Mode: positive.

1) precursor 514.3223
85.0290	100 C4H5O2+
89.0602	32 C4H9O2+
95.0859	22 C7H11+
97.0288	27 C5H5O2+
99.0444	45 C5H7O2+
107.0871	34
109.0664	24
109.1015	22 C8H13+
125.0978	43
127.0390	39 C6H7O3+
133.0859	24
145.0494	60 C6H9O4+
153.0930	24
183.1015	23 C10H15O3+
Assignment: Ion formula probably C23H48NO11+. Estimated probability 0.50. RT 4.5 min.

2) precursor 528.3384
85.0289	100 C4H5O2+
86.0322	5
89.0602	9 C4H9O2+
91.0394	7 C3H7O3+
97.0288	24 C5H5O2+
99.0444	7 C5H7O2+
109.0287	9 C6H5O2+
125.0962	4
127.0391	40 C6H7O3+
128.0424	3
133.0860	6
145.0495	69 C6H9O4+
146.0528	5
163.0600	12 C6H11O5+
Assignment: Tentatively CCCCCCCCCCCCOC1OC(CO)C(OC2OC(CO)C(O)C(O)C2O)C(O)C1O or a related isomer (C24H46O11, [M+NH4]+). Estimated probability 0.59. RT 4.5 min.
Possible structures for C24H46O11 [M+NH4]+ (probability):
  CCCCCCCCCCCCOC1OC(COC2OC(CO)C(O)C(O)C2O)C(O)C(O)C1O (0.06)
  CCCCCCCCCCCCOC1OC(CO)C(OC2OC(CO)C(O)C(O)C2O)C(O)C1O (0.04)
  none of these (0.90)

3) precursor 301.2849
95.0859	1
183.1743	2
240.2319	100 C15H30NO+ loss of C2H7NO
241.2352	21
242.2380	1
301.2845	13 C17H37N2O2+ (precursor)
Assignment: Likely lauramidopropyl dimethylamine oxide, CCCCCCCCCCCC(=O)NCCC[N+](C)(C)[O-] or a close isomer (C17H36N2O2, [M+H]+). Estimated probability 0.76. RT 4.5 min.
Possible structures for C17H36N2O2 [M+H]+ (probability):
  lauramidopropyl dimethylamine oxide, CCCCCCCCCCCC(=O)NCCC[N+](C)(C)[O-] (0.76)
  none of these (0.24)

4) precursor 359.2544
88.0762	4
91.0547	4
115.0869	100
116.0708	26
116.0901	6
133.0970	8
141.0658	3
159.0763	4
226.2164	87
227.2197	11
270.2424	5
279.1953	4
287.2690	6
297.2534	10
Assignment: Candidate ion formulas, none certain: C18H35N2O5+ (score 0.54, explains 85%). The first would be C18H34N2O5 as [M+H]+. Under C18H35N2O5+: assigned ions: 297.2534 C17H33N2O2+, 287.2690 C16H35N2O2+, 279.1953 C17H27O3+, 270.2424 C16H32NO2+, 226.2164 C14H28NO+, 159.0763 C6H11N2O3+, 116.0708 C5H10NO2+, 115.0869 C5H11N2O+. RT 4.5 min.

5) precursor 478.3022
97.1016	31 C7H13+
107.0859	34 C8H11+
125.0963	67 C8H13O+
135.1187	35
153.1274	28 C10H17O+
189.1121	53 C9H17O4+
217.1432	45 C11H21O4+
227.1275	82 C12H19O4+
245.1379	31 C12H21O5+
255.1588	76 C14H23O4+
273.1743	29
425.2536	42 C23H37O7+ loss of 2 H2O + NH3
443.2639	100 C23H39O8+ loss of H2O + NH3
444.2671	36
Assignment: Ion formula probably C23H44NO9+. RT 4.6 min.

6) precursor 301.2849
81.0704	2
95.0860	3
109.1016	2
141.0908	1
169.0859	1
183.1742	2
240.2320	100 C15H30NO+ loss of C2H7NO
241.2353	21
242.2382	1
267.1954	1
301.2846	12 C17H37N2O2+ (precursor)
Assignment: Likely lauramidopropyl dimethylamine oxide, CCCCCCCCCCCC(=O)NCCC[N+](C)(C)[O-] or a close isomer (C17H36N2O2, [M+H]+). Likely class: Fatty Acyls. Estimated probability 0.76. RT 4.6 min.
Possible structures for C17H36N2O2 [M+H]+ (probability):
  lauramidopropyl dimethylamine oxide, CCCCCCCCCCCC(=O)NCCC[N+](C)(C)[O-] (0.76)
  none of these (0.24)

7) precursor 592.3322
83.0861	23 C6H11+
97.1016	20 C7H13+
125.0962	36 C8H13O+
157.0859	18 C8H13O3+
175.0964	24 C8H15O4+
189.1120	36 C9H17O4+
213.1120	60 C11H17O4+
227.1276	100 C12H19O4+
369.1904	18 C19H29O7+
383.2060	23 C20H31O7+
387.2007	36 C19H31O8+
401.2166	31 C20H33O8+
539.2844	22 C28H43O10+ loss of 2 H2O + NH3
557.2950	18 C28H45O11+ loss of H2O + NH3
Assignment: Ion formula probably C28H50NO12+. RT 4.6 min.

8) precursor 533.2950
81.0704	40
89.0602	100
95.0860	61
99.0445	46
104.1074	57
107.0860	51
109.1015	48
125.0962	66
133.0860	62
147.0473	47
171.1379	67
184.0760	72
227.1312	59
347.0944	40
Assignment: Small ions: 109.1015 C8H13+, 107.0860 C8H11+, 104.1074 C5H14NO+, 99.0445 C5H7O2+, 95.0860 C7H11+, 89.0602 C4H9O2+, 81.0704 C6H9+. Commonly read as 104.1074 (choline), 89.0602 (polyethylene glycol unit), though other structures fit. RT 4.6 min.

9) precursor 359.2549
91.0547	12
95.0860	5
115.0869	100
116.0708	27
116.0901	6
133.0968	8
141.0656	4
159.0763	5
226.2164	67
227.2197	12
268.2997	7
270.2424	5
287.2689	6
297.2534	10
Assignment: Small ions: 116.0708 C5H10NO2+, 115.0869 C5H11N2O+, 91.0547 C7H7+. Candidate ion formulas, none certain: C18H35N2O5+ (score 0.13, explains 86%). RT 4.6 min.

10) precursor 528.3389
85.0290	100 C4H5O2+
87.0446	14 C4H7O2+
89.0602	22 C4H9O2+
91.0395	6 C3H7O3+
97.0288	24 C5H5O2+
99.0445	11 C5H7O2+
107.0859	6 C8H11+
109.0287	9 C6H5O2+
125.0962	7 C8H13O+
127.0391	41 C6H7O3+
133.0860	15
145.0495	72 C6H9O4+
163.0601	13 C6H11O5+
171.1379	18 C10H19O2+
Assignment: Tentatively CCCCCCCCCCCCOC1OC(CO)C(OC2OC(CO)C(O)C(O)C2O)C(O)C1O or a related isomer (C24H46O11, [M+NH4]+). Estimated probability 0.58. RT 4.6 min.
Possible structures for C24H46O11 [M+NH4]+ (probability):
  CCCCCCCCCCCCOC1OC(COC2OC(CO)C(O)C(O)C2O)C(O)C(O)C1O (0.06)
  CCCCCCCCCCCCOC1OC(CO)C(OC2OC(CO)C(O)C(O)C2O)C(O)C1O (0.04)
  none of these (0.90)

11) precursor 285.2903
81.0704	8 C6H9+
83.0861	4 C6H11+
93.0703	5 C7H9+
95.0860	10 C7H11+
109.1015	6 C8H13+
121.1013	4
167.1069	7
184.1693	7 C11H22NO+
226.2165	12 C14H28NO+ loss of C3H9N
240.2320	100 C15H30NO+ loss of C2H7N
241.2354	19
254.2482	7 C16H32NO+ loss of CH5N
268.2258	6
285.2897	58 C17H37N2O+ (precursor)
Assignment: Likely N-[3-(Dimethylamino)propyl]dodecanamide, CCCCCCCCCCCC(=O)NCCCN(C)C or a close isomer (C17H36N2O, [M+H]+). Estimated probability 0.82. RT 4.7 min.
Possible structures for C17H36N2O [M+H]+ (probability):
  N-[3-(Dimethylamino)propyl]dodecanamide, CCCCCCCCCCCC(=O)NCCCN(C)C (0.82)
  none of these (0.18)

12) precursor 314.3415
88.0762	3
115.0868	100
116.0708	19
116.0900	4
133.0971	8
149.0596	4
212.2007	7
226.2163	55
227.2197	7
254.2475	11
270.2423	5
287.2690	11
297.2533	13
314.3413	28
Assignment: Ion formula C20H44NO+; adduct and structure open. This scan alone may not settle the call. Much of the strong signal is not assigned to this ion. RT 4.7 min.

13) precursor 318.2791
81.0704	6 C6H9+
83.0861	3
91.0547	19 C7H7+
95.0860	7 C7H11+
97.1016	2
101.0601	2
109.1015	6 C8H13+
123.1170	3
129.0546	2
136.1120	9 C9H14N+
141.1273	3
183.1743	100 C12H23O+
184.1776	15
318.2789	34 C21H36NO+ (precursor)
Assignment: Likely formula C21H36NO ([M]+, ion C21H36NO+). Estimated probability 0.80. RT 4.7 min.
Possible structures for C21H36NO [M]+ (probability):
  CCCCCCCCC(=O)CCC[N+](C)(C)Cc1ccccc1 (in silico) (0.13)
  none of these (0.87)

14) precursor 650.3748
97.1016	29 C7H13+
109.1015	19 C8H13+
125.0962	49 C8H13O+
171.1016	15 C9H15O3+
173.1172	17 C9H17O3+
189.1120	60 C9H17O4+
227.1276	100 C12H19O4+
228.1311	15
397.2216	19 C21H33O7+
399.2372	19 C21H35O7+
415.2324	26 C21H35O8+
427.2323	28 C22H35O8+
445.2434	38 C22H37O9+
569.3318	17 C30H49O10+ loss of CH7NO3
Assignment: Ion formula probably C31H56NO13+. RT 4.7 min.

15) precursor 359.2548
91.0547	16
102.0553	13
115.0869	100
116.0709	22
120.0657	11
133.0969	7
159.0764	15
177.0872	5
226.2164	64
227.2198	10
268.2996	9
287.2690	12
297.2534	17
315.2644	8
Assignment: Candidate ion formulas, none certain: C18H35N2O5+ (score 0.81, explains 88%). The first would be C18H34N2O5 as [M+H]+. Under C18H35N2O5+: fragments: 315.2644 C17H35N2O3+, 297.2534 C17H33N2O2+, 287.2690 C16H35N2O2+, 226.2164 C14H28NO+, 177.0872 C6H13N2O4+, 159.0764 C6H11N2O3+, 120.0657 C4H10NO3+, 116.0709 C5H10NO2+, 115.0869 C5H11N2O+, 102.0553 C4H8NO2+, 91.0547 C7H7+. RT 4.7 min.

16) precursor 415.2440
83.0861	14 C6H11+
85.1018	33 C6H13+
89.0602	100 C4H9O2+
97.1016	27 C7H13+
98.9846	17 H4O4P+
125.0000	98 C2H6O4P+
125.0963	30 C8H13O+
133.0860	24
169.0260	38 C4H10O5P+
189.1120	22 C9H17O4+
227.1274	15 C12H19O4+
275.0888	27 C8H20O8P+
312.2892	18
415.2439	52 C18H40O8P+ (precursor)
Assignment: Tentatively CCCCCCCCCCOCCOCCOCCOCCOP(=O)(O)O or a related isomer (C18H39O8P, [M+H]+). Estimated probability 0.57. RT 4.7 min.
Possible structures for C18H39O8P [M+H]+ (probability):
  CCCCCCCCCCOCCOCCOCCOCCOP(=O)(O)O (0.57)
  none of these (0.43)

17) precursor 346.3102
83.0861	2
91.0547	53 C7H7+
92.0581	3
95.0860	2
118.0866	3
119.0857	7 C9H11+
125.0961	2
127.1119	2
155.1066	2
226.2161	2
254.2477	28 C16H32NO+ loss of C7H8
255.2510	6
256.2634	5 C16H34NO+ loss of C7H6
346.3103	100 C23H40NO+ (precursor)
Assignment: Tentatively CC(=O)CCCCCCCCCCCC[N+](C)(C)Cc1ccccc1 or a related isomer (C23H40NO, [M]+). Estimated probability 0.68. RT 4.8 min.
Possible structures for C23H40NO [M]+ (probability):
  CC(=O)CCCCCCCCCCCC[N+](C)(C)Cc1ccccc1 (0.68)
  none of these (0.32)

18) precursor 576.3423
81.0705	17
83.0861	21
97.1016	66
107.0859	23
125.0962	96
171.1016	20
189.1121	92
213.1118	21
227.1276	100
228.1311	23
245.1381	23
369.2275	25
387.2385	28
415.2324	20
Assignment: Ion formula probably C29H51O11+. What was isolated is the M+1 isotope of that ion. Estimated probability 0.53. RT 4.8 min.

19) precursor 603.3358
97.1015	43 C7H13+
107.0858	12 C8H11+
125.0961	63 C8H13O+
153.0909	25 C9H13O2+
171.1014	16 C9H15O3+
189.1119	63 C9H17O4+
227.1275	100 C12H19O4+
228.1309	15
245.1380	12 C12H21O5+
397.2217	44 C21H33O7+
398.2249	11
415.2321	46 C21H35O8+
416.2353	13
567.3160	12 C30H47O10+ loss of 2 H2O
Assignment: Ion formula probably C30H51O12+. RT 4.9 min.

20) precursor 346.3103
81.0705	3 C6H9+
91.0547	55 C7H7+
92.0580	4
95.0859	3 C7H11+
119.0857	7 C9H11+
135.0804	6 C9H11O+
136.1120	2
141.1273	5 C9H17O+
211.2056	8 C14H27O+
212.2372	2 C14H30N+
254.2476	30 C16H32NO+ loss of C7H8
255.2508	6
256.2637	2
346.3102	100 C23H40NO+ (precursor)
Assignment: Likely formula C23H40NO ([M]+, ion C23H40NO+). Likely class: Benzene and substituted derivatives. Estimated probability 0.84. RT 5.0 min.
Possible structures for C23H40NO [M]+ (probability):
  CC(=O)CCCCCCCCCCCC[N+](C)(C)Cc1ccccc1 (0.25)
  none of these (0.75)

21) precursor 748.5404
85.1017	22 C6H13+
87.0446	12 C4H7O2+
89.0602	100 C4H9O2+
90.0635	4
117.0912	10 C6H13O2+
131.0703	4
133.0860	50
134.0893	3
141.1637	3
177.1121	17 C8H17O4+
185.1898	4 C12H25O+
221.1381	3
229.2160	7 C14H29O2+
273.2422	5 C16H33O3+
Assignment: Tentatively CCCCCCCCCCOCCOCCOCCOCCOCCOCCOCCOCCOCCOCCOCCOCCOCCO or a related isomer (C36H74O14, [M+NH4]+). Likely class: Organooxygen compounds. Estimated probability 0.58. RT 5.2 min.
Possible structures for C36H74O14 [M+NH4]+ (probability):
  CCCCCCCCCCOCCOCCOCCOCCOCCOCCOCCOCCOCCOCCOCCOCCOCCO (0.58)
  none of these (0.42)

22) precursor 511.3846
83.0861	3
85.1018	25 C6H13+
86.1051	2
87.0446	4 C4H7O2+
89.0602	100 C4H9O2+
90.0635	4
99.1173	3
117.0913	5 C6H13O2+
133.0860	45
134.0893	3
141.1638	3
177.1121	10 C8H17O4+
185.1898	2
229.2161	3
Assignment: Ion formula probably C26H55O9+. Estimated probability 0.64. RT 5.2 min.
Possible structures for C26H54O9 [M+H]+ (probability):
  CCCCCCCCCCOCCOCCOCCOCCOCCOCCOCCOCCO (0.32)
  CC(C)CCCCCCCOCCOCCOCCOCCOCCOCCOCCOCCO (0.03)
  none of these (0.65)

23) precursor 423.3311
83.0860	3
85.1017	24 C6H13+
87.0446	2
89.0602	100 C4H9O2+
90.0634	4
99.1172	2
117.0912	3
133.0860	37
134.0892	3
141.1637	2
177.1120	9 C8H17O4+
185.1899	2
229.2160	2
283.1747	3
Assignment: Tentatively CCCCCCCCCCOCCOCCOCCOCCOCCOCCO or a related isomer (C22H46O7, [M+H]+). Estimated probability 0.63. RT 5.2 min.
Possible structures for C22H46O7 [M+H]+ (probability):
  CCCCCCCCCCOCCOCCOCCOCCOCCOCCO (0.63)
  CCCCCC(CCC)COCCOCCOCCOCCOCCOCCO (0.05)
  none of these (0.32)

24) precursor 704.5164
83.0862	3
85.1017	23 C6H13+
87.0446	12 C4H7O2+
89.0602	100 C4H9O2+
90.0635	4
117.0912	10 C6H13O2+
131.0704	3
133.0860	54
134.0893	4
177.1121	18 C8H17O4+
185.1900	4 C12H25O+
221.1381	4
229.2162	7 C14H29O2+
273.2423	4 C16H33O3+
Assignment: Tentatively CCCCCCCCCCOCCOCCOCCOCCOCCOCCOCCOCCOCCOCCOCCOCCO or a related isomer (C34H70O13, [M+NH4]+). Likely class: Organooxygen compounds. Estimated probability 0.54. RT 5.3 min.
Possible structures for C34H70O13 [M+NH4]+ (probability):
  CCCCCCCCCCOCCOCCOCCOCCOCCOCCOCCOCCOCCOCCOCCOCCO (0.54)
  none of these (0.46)

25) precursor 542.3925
85.1017	29 C6H13+
87.0446	30 C4H7O2+
89.0602	100 C4H9O2+
95.0860	10 C7H11+
97.1017	9 C7H13+
103.0394	60 C4H7O3+
103.0758	10 C5H11O2+
109.1015	9 C8H13+
125.0962	10 C8H13O+
131.0704	11 C6H11O3+
133.0860	57
177.1121	16 C8H17O4+
227.2041	9
229.2163	9 C14H29O2+
Assignment: Tentatively CCCCCCCCCCOCCOCCOCCOCCOCCOCCOCCOCC(=O)O or a related isomer (C26H52O10, [M+NH4]+). Estimated probability 0.58. RT 5.3 min.
Possible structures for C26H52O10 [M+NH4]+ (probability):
  CCCCCCCCCCOCCOCCOCCOCCOCCOCCOCCOCC(=O)O (0.58)
  none of these (0.42)

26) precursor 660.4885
85.1017	23 C6H13+
87.0446	10 C4H7O2+
89.0602	100 C4H9O2+
90.0635	4
117.0913	10 C6H13O2+
133.0860	54
134.0893	4
141.1637	4
177.1121	18 C8H17O4+
185.1898	4
221.1381	4
229.2162	8 C14H29O2+
273.2422	5 C16H33O3+
643.4628	3
Assignment: Tentatively CCCCCCCCCCOCCOCCOCCOCCOCCOCCOCCOCCOCCOCCOCCO or a related isomer (C32H66O12, [M+NH4]+). Likely class: Organooxygen compounds. Estimated probability 0.59. RT 5.3 min.
Possible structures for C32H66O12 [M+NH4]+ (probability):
  CCCCCCCCCCOCCOCCOCCOCCOCCOCCOCCOCCOCCOCCOCCO (0.59)
  none of these (0.41)

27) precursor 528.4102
85.1017	22 C6H13+
87.0446	5 C4H7O2+
89.0602	100 C4H9O2+
90.0635	5
117.0912	6 C6H13O2+
133.0860	54
134.0892	4
177.1120	18 C8H17O4+
185.1899	4
221.1381	4
229.2160	10 C14H29O2+
273.2422	5 C16H33O3+
371.2271	5 C16H35O9+
511.3837	11 C26H55O9+ loss of NH3
Assignment: Tentatively CCCCCCCCCCOCCOCCOCCOCCOCCOCCOCCOCCO or a related isomer (C26H54O9, [M+NH4]+). Estimated probability 0.57. RT 5.3 min.
Possible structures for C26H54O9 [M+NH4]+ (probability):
  CCCCCCCCCCOCCOCCOCCOCCOCCOCCOCCOCCO (0.57)
  none of these (0.43)

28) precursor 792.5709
83.0861	4
85.1017	19 C6H13+
87.0446	17 C4H7O2+
89.0602	100 C4H9O2+
90.0635	4
117.0912	11 C6H13O2+
131.0704	4 C6H11O3+
133.0860	52
177.1121	18 C8H17O4+
185.1900	4
221.1384	3
227.2004	4
229.2163	6 C14H29O2+
341.2659	7
Assignment: Ion formula probably C38H82NO15+. This scan alone may not settle the call. Estimated probability 0.71. RT 5.3 min.
Possible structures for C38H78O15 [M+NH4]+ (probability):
  CCCCCCCCCCOCCOCCOCCOCCOCCOCCOCCOCCOCCOCCOCCOCCOCCOCCO (0.43)
  none of these (0.57)

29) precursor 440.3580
83.0860	3
85.1017	23 C6H13+
89.0602	100 C4H9O2+
90.0635	5
117.0912	3
133.0860	49
134.0893	3
177.1120	15 C8H17O4+
185.1898	4
229.2160	9 C14H29O2+
273.2424	4
283.1748	11 C12H27O7+
423.3312	19 C22H47O7+ loss of NH3
424.3343	7
Assignment: Tentatively CCCCCCCCCCOCCOCCOCCOCCOCCOCCO or a related isomer (C22H46O7, [M+NH4]+). Estimated probability 0.51. RT 5.3 min.
Possible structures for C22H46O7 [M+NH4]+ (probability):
  CCCCCCCCCCOCCOCCOCCOCCOCCOCCO (0.40)
  CC(C)CCCCCCCOCCOCCOCCOCCOCCOCCO (0.06)
  none of these (0.54)

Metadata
Listed for the study as a whole: Homo sapiens, environmental samples
Acquired on: Orbitrap (Q-Exactive)
Study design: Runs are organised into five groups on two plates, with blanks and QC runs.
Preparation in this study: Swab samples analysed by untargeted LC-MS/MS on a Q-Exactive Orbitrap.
This injection: material: swab
